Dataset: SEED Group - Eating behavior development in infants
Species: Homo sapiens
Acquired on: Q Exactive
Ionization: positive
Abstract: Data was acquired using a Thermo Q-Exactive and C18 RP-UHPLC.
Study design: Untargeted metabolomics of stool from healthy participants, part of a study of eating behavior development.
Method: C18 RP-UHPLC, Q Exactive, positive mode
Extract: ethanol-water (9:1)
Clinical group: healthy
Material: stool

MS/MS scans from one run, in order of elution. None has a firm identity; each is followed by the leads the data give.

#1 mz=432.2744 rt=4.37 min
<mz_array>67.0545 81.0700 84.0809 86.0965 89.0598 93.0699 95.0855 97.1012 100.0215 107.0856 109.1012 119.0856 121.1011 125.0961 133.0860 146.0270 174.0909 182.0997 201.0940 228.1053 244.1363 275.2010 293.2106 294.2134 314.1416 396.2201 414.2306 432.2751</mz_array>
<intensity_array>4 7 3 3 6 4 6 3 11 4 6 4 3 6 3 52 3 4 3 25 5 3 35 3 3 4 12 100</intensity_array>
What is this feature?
Low-mass fragments fit 121.1011 C9H13+, 119.0856 C9H11+, 109.1012 C8H13+, 107.0856 C8H11+, 97.1012 C7H13+, 95.0855 C7H11+, 93.0699 C7H9+, 89.0598 C4H9O2+, 86.0965 C5H12N+, 84.0809 C5H10N+, 81.0700 C6H9+, 67.0545 C5H7+.

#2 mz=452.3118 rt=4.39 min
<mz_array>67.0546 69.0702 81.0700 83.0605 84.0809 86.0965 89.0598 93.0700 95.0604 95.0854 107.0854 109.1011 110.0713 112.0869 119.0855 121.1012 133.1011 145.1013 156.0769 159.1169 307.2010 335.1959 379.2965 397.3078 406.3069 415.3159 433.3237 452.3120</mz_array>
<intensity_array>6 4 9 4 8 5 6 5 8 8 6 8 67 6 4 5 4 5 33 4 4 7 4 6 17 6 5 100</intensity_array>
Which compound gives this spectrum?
Likely formula C24H41N3O5 ([M+H]+, ion C24H42N3O5+). Class: Carboxylic acids and derivatives. (p = 0.89).
Chance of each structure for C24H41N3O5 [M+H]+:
  0.09 O=C(O)CCCCCCCCCCCCCCCCC(=O)NC(Cc1cnc[nH]1)C(=O)O (in silico)
  0.07 O=C(CCCCCCCC1OC1CCCCCCCCO)NC(Cc1cnc[nH]1)C(=O)O (in silico)
  0.84 none of these
Assigned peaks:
  67.0546 C5H7+
  69.0702 C5H9+
  81.0700 C6H9+
  83.0605 C4H7N2+
  84.0809 C5H10N+
  86.0965 C5H12N+
  93.0700 C7H9+
  95.0604 C5H7N2+
  95.0854 C7H11+
  107.0854 C8H11+
  109.1011 C8H13+
  110.0713 C5H8N3+
  112.0869 C5H10N3+
  119.0855 C9H11+
  121.1012 C9H13+
  145.1013 C11H13+
  156.0769 C6H10N3O2+
  159.1169 C12H15+
  307.2010 C17H27N2O3+
  335.1959 C18H27N2O4+
  379.2965 C22H39N2O3+ (loss of C2H3NO2)
  397.3078 C22H41N2O4+ (loss of C2HNO)
  406.3069 C23H40N3O3+ (loss of CH2O2)
  452.3120 precursor

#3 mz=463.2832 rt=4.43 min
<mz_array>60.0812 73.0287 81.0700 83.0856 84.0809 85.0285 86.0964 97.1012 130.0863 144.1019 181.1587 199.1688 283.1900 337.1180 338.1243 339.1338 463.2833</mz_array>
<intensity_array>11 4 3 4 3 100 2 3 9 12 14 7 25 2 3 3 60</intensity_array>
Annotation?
Low-mass fragments fit 85.0285 C4H5O2+, 60.0812 C3H10N+. Candidate ion formulas, none certain: C22H43N2O6S+ (score 0.08, explains 90%).

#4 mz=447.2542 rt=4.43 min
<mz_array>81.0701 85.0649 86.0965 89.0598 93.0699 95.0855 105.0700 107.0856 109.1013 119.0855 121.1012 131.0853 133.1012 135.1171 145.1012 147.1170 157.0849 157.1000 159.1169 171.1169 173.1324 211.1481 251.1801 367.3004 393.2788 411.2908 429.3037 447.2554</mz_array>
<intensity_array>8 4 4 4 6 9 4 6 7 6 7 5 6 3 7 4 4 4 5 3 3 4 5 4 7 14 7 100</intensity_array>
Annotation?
Low-mass fragments fit 173.1324 C13H17+, 171.1169 C13H15+, 159.1169 C12H15+, 147.1170 C11H15+, 145.1012 C11H13+, 135.1171 C10H15+, 131.0853 C10H11+, 121.1012 C9H13+, 119.0855 C9H11+, 109.1013 C8H13+, 107.0856 C8H11+, 105.0700 C8H9+, 95.0855 C7H11+, 93.0699 C7H9+, 89.0598 C4H9O2+, 86.0965 C5H12N+, 81.0701 C6H9+.

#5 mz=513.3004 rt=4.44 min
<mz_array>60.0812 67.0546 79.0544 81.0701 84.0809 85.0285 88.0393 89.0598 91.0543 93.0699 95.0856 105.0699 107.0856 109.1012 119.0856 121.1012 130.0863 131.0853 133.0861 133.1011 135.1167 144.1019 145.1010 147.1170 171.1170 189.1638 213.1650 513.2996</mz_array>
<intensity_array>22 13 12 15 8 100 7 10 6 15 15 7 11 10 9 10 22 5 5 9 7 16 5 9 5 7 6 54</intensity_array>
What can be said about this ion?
Low-mass fragments fit 147.1170 C11H15+, 145.1010 C11H13+, 135.1167 C10H15+, 131.0853 C10H11+, 121.1012 C9H13+, 119.0856 C9H11+, 109.1012 C8H13+, 107.0856 C8H11+, 105.0699 C8H9+, 95.0856 C7H11+, 93.0699 C7H9+, 91.0543 C7H7+, 89.0598 C4H9O2+, 88.0393 C3H6NO2+, 85.0285 C4H5O2+, 84.0809 C5H10N+, 81.0701 C6H9+, 79.0544 C6H7+, 67.0546 C5H7+, 60.0812 C3H10N+. Candidate ion formulas, none certain: C22H45N2O11+ (score 0.20, explains 100%).

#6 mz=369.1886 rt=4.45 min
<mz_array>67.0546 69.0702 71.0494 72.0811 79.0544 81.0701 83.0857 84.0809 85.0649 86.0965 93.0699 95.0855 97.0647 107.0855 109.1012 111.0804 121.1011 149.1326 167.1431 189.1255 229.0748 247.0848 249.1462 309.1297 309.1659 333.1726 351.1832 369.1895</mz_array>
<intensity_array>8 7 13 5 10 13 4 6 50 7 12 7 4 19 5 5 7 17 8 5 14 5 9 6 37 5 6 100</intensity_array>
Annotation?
Low-mass fragments fit 149.1326 C11H17+, 121.1011 C9H13+, 109.1012 C8H13+, 107.0855 C8H11+, 95.0855 C7H11+, 93.0699 C7H9+, 86.0965 C5H12N+, 84.0809 C5H10N+, 83.0857 C6H11+, 81.0701 C6H9+, 79.0544 C6H7+, 72.0811 C4H10N+, 71.0494 C4H7O+, 69.0702 C5H9+, 67.0546 C5H7+.

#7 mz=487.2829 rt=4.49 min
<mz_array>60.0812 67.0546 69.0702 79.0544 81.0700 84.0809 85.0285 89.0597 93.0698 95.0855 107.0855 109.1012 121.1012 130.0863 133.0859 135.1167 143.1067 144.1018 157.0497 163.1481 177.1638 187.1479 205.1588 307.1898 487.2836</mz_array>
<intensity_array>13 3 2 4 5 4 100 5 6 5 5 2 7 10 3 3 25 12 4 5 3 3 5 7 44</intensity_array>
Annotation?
Low-mass fragments fit 163.1481 C12H19+, 121.1012 C9H13+, 107.0855 C8H11+, 95.0855 C7H11+, 93.0698 C7H9+, 85.0285 C4H5O2+, 81.0700 C6H9+, 60.0812 C3H10N+. Candidate ion formulas, none certain: C24H43N2O6S+ (score 0.25, explains 100%).

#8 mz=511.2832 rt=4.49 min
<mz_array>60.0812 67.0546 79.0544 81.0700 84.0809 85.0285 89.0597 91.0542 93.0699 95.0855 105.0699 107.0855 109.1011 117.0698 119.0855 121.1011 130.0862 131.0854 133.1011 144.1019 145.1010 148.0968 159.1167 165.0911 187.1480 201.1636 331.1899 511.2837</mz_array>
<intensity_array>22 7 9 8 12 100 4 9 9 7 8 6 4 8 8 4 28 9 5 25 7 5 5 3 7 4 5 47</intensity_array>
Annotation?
Low-mass fragments fit 145.1010 C11H13+, 131.0854 C10H11+, 119.0855 C9H11+, 117.0698 C9H9+, 107.0855 C8H11+, 105.0699 C8H9+, 95.0855 C7H11+, 93.0699 C7H9+, 91.0542 C7H7+, 85.0285 C4H5O2+, 84.0809 C5H10N+, 81.0700 C6H9+, 79.0544 C6H7+, 67.0546 C5H7+, 60.0812 C3H10N+. Candidate ion formulas, none certain: C26H43N2O6S+ (score 0.31, explains 100%).

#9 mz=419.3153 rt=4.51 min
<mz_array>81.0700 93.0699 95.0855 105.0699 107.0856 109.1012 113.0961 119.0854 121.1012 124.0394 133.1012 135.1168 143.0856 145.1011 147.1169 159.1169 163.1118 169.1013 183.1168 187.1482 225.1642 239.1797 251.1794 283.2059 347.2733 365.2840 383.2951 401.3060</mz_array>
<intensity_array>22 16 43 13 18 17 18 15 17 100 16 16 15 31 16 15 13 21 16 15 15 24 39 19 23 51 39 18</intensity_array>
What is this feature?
Mass differences fit H2O to 401.3060, 2 H2O to 383.2951, 3 H2O to 365.2840. Low-mass fragments fit 169.1013 C13H13+, 159.1169 C12H15+, 147.1169 C11H15+, 145.1011 C11H13+, 143.0856 C11H11+, 135.1168 C10H15+, 121.1012 C9H13+, 119.0854 C9H11+, 109.1012 C8H13+, 107.0856 C8H11+, 105.0699 C8H9+, 95.0855 C7H11+, 93.0699 C7H9+, 81.0700 C6H9+.

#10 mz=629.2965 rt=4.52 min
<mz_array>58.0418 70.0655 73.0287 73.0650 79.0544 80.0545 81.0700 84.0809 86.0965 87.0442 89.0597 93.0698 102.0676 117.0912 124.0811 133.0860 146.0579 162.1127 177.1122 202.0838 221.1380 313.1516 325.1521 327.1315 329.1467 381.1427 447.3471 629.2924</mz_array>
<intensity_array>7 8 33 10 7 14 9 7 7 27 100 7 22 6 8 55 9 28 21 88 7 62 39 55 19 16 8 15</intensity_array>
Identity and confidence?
Likely formula C33H42N4O7 ([M+Na]+, ion C33H42N4NaO7+). Class: Tetrapyrroles and derivatives. (p = 0.85).
Assigned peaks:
  70.0655 C4H8N+
  73.0287 C3H5O2+
  73.0650 C4H9O+
  79.0544 C6H7+
  81.0700 C6H9+
  84.0809 C5H10N+
  86.0965 C5H12N+
  87.0442 C4H7O2+
  93.0698 C7H9+
  117.0912 C6H13O2+
  146.0579 C7H9NNaO+
  162.1127 C7H16NO3+
  202.0838 C10H13NNaO2+
  629.2924 precursor

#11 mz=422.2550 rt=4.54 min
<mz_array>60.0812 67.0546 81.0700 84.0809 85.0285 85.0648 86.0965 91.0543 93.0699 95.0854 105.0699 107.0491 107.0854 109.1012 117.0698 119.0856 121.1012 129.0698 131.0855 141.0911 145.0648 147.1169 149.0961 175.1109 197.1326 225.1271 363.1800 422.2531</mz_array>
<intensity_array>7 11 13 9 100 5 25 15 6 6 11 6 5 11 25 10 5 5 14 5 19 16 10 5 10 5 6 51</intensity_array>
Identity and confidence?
A weak lead: CAR 16:5;O2, C23H35NO6, [M+H]+. (p = 0.52).
Assigned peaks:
  60.0812 C3H10N+
  67.0546 C5H7+
  81.0700 C6H9+
  84.0809 C5H10N+
  85.0285 C4H5O2+
  85.0648 C5H9O+
  86.0965 C5H12N+
  91.0543 C7H7+
  93.0699 C7H9+
  95.0854 C7H11+
  105.0699 C8H9+
  107.0491 C7H7O+
  107.0854 C8H11+
  109.1012 C8H13+
  117.0698 C9H9+
  119.0856 C9H11+
  121.1012 C9H13+
  129.0698 C10H9+
  131.0855 C10H11+
  141.0911 C8H13O2+
  145.0648 C10H9O+
  147.1169 C11H15+
  149.0961 C10H13O+
  175.1109 C12H15O+
  197.1326 C15H17+
  225.1271 C16H17O+
  363.1800 C20H27O6+ (loss of C3H9N)
  422.2531 precursor

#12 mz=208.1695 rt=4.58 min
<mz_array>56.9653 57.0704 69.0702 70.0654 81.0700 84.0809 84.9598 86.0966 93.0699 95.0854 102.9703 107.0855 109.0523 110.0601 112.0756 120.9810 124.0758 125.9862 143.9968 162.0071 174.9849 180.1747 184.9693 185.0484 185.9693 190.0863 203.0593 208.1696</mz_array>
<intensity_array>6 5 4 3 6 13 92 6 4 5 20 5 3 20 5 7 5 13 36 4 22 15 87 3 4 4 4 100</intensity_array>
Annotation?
Composition C13H22NO+; not identified further. This scan alone may not settle the call. Some main peaks are unassigned, so the spectrum may be mixed.

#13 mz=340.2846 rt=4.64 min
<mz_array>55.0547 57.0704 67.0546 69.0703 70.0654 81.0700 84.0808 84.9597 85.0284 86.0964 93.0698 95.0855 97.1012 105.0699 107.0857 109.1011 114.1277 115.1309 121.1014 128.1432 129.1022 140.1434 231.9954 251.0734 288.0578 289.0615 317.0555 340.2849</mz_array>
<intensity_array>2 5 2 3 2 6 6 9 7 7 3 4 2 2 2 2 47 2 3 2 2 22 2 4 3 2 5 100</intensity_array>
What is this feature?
Tentatively Rociverine, CCN(CC)CC(C)OC(=O)C1CCCCC1(O)C1CCCCC1 (C20H37NO3, [M+H]+). This scan alone may not settle the call. (p = 0.64).
Chance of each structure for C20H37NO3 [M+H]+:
  0.64 Rociverine, CCN(CC)CC(C)OC(=O)C1CCCCC1(O)C1CCCCC1
  0.03 CCCCCCNCC1C2CCC(O2)C1CCCCCCC(=O)O
  0.33 none of these
Assigned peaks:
  55.0547 C4H7+
  57.0704 C4H9+
  67.0546 C5H7+
  69.0703 C5H9+
  70.0654 C4H8N+
  81.0700 C6H9+
  84.0808 C5H10N+
  85.0284 C4H5O2+
  86.0964 C5H12N+
  93.0698 C7H9+
  95.0855 C7H11+
  97.1012 C7H13+
  105.0699 C8H9+
  107.0857 C8H11+
  109.1011 C8H13+
  114.1277 C7H16N+
  121.1014 C9H13+
  128.1432 C8H18N+
  140.1434 C9H18N+
  340.2849 precursor

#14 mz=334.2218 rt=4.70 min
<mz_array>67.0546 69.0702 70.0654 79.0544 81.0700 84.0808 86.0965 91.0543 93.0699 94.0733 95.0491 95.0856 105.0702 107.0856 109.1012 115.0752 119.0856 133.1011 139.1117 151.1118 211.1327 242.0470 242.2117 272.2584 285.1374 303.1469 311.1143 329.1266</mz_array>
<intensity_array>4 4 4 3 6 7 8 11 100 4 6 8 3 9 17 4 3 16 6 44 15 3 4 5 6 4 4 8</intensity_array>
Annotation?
Likely formula C16H28O6 ([M+NH4]+, ion C16H32NO6+). (p = 0.77).
Assigned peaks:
  67.0546 C5H7+
  69.0702 C5H9+
  81.0700 C6H9+
  91.0543 C7H7+
  93.0699 C7H9+
  95.0491 C6H7O+
  95.0856 C7H11+
  107.0856 C8H11+
  109.1012 C8H13+
  139.1117 C9H15O+
  151.1118 C10H15O+
  242.2117 C14H28NO2+ (loss of C2H4O4)

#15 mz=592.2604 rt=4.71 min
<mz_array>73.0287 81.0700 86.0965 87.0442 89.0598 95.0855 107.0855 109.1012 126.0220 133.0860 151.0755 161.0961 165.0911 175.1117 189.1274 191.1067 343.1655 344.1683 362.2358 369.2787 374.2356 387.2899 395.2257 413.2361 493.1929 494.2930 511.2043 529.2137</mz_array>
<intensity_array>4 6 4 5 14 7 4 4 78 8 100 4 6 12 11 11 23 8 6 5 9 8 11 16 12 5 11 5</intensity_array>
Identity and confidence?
Ion formula probably C26H42NO14+. The call may need more than this one scan. (p = 0.64).
Assigned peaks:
  73.0287 C3H5O2+
  81.0700 C6H9+
  87.0442 C4H7O2+
  89.0598 C4H9O2+
  95.0855 C7H11+
  109.1012 C8H13+
  151.0755 C9H11O2+
  161.0961 C11H13O+
  165.0911 C10H13O2+
  175.1117 C12H15O+
  189.1274 C13H17O+
  191.1067 C12H15O2+
  395.2257 C18H35O9+
  413.2361 C18H37O10+
  493.1929 C21H33O13+ (loss of C5H9NO)
  511.2043 C21H35O14+ (loss of C5H7N)

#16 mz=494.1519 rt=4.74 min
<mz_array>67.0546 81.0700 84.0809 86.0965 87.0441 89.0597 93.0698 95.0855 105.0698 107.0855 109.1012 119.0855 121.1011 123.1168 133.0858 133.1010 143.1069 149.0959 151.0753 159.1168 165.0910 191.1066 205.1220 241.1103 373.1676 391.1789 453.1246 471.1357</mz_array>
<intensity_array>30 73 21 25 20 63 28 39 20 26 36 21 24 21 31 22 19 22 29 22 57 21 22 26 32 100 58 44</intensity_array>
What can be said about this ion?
Low-mass fragments fit 159.1168 C12H15+, 143.1069 C8H15O2+, 123.1168 C9H15+, 121.1011 C9H13+, 119.0855 C9H11+, 109.1012 C8H13+, 107.0855 C8H11+, 105.0698 C8H9+, 95.0855 C7H11+, 93.0698 C7H9+, 89.0597 C4H9O2+, 87.0441 C4H7O2+, 86.0965 C5H12N+, 84.0809 C5H10N+, 81.0700 C6H9+, 67.0546 C5H7+.

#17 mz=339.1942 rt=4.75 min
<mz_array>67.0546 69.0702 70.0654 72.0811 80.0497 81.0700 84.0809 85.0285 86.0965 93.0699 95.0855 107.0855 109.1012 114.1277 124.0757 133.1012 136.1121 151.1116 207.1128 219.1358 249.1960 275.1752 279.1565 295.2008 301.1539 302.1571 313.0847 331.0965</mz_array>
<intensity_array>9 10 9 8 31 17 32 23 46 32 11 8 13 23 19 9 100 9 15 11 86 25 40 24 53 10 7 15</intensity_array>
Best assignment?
Low-mass fragments fit 136.1121 C9H14N+, 114.1277 C7H16N+, 109.1012 C8H13+, 107.0855 C8H11+, 95.0855 C7H11+, 93.0699 C7H9+, 86.0965 C5H12N+, 85.0285 C4H5O2+, 84.0809 C5H10N+, 81.0700 C6H9+, 80.0497 C5H6N+, 72.0811 C4H10N+, 70.0654 C4H8N+, 69.0702 C5H9+, 67.0546 C5H7+.

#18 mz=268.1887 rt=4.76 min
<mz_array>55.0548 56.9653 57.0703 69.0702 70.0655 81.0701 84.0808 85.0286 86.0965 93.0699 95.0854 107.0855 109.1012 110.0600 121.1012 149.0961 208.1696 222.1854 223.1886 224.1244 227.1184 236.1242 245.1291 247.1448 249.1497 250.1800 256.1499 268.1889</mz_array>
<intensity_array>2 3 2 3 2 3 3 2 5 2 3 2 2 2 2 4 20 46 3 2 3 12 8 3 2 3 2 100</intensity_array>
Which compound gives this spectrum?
Low-mass fragments fit 95.0854 C7H11+, 86.0965 C5H12N+, 84.0808 C5H10N+, 69.0702 C5H9+. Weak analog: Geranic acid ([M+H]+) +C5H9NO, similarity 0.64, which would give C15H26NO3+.

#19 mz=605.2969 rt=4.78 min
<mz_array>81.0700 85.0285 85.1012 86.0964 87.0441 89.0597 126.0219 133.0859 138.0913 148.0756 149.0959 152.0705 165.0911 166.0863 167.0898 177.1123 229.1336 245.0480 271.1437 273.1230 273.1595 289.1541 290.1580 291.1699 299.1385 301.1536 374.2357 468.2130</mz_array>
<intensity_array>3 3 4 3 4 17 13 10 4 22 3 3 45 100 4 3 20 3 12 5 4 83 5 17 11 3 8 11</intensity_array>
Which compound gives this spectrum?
Likely formula C33H40N4O7 ([M+H]+, ion C33H41N4O7+). (p = 0.82).
Assigned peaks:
  148.0756 C9H10NO+
  165.0911 C10H13O2+
  166.0863 C9H12NO2+
  229.1336 C14H17N2O+
  271.1437 C16H19N2O2+
  273.1230 C15H17N2O3+
  273.1595 C16H21N2O2+
  289.1541 C16H21N2O3+
  291.1699 C16H23N2O3+
  299.1385 C17H19N2O3+
  468.2130 C25H30N3O6+
